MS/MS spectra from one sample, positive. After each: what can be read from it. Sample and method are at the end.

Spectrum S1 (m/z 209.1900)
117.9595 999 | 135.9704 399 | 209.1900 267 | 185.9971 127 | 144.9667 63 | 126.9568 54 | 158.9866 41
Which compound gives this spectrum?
Likely inorganic or metal-containing ion. (p = 0.80). Retention 10.6 min.

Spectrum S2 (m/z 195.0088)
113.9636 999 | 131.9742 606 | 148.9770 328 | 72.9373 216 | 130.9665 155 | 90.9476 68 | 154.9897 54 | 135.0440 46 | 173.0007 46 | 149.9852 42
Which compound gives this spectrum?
Likely inorganic or metal-containing ion. (p = 0.80). Retention 10.7 min.

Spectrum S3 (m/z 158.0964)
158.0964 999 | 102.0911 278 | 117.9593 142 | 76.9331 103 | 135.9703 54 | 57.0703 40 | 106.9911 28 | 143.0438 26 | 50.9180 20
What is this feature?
Likely inorganic or metal-containing ion. This scan alone may not settle the call. (p = 0.78). Retention 10.7 min.

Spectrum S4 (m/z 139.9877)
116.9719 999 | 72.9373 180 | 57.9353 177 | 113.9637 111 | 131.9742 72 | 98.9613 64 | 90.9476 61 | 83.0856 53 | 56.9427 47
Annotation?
Likely inorganic or metal-containing ion. (p = 0.80). Retention 10.7 min.

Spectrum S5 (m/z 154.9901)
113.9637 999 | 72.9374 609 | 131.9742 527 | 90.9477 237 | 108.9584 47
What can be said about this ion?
Likely inorganic or metal-containing ion. (p = 0.80). Retention 10.7 min.

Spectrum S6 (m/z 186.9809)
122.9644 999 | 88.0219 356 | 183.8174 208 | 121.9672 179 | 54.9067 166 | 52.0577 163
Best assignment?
Likely inorganic or metal-containing ion. (p = 0.80). Retention 10.8 min.

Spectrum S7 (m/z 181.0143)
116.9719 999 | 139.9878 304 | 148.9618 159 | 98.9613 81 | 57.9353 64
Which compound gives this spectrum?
Likely inorganic or metal-containing ion. (p = 0.80). Retention 10.8 min.

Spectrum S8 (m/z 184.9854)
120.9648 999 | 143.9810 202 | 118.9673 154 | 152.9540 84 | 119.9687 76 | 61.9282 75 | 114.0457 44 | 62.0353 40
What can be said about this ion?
Likely inorganic or metal-containing ion. (p = 0.80). Retention 10.8 min.

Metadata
MS platform: Q Exactive
Study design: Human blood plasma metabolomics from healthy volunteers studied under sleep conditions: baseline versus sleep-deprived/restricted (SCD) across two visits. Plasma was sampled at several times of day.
Run type: blank
Method: C18 positive mode Q Exactive
Project: ONR Primary - Human-Plasma
MassIVE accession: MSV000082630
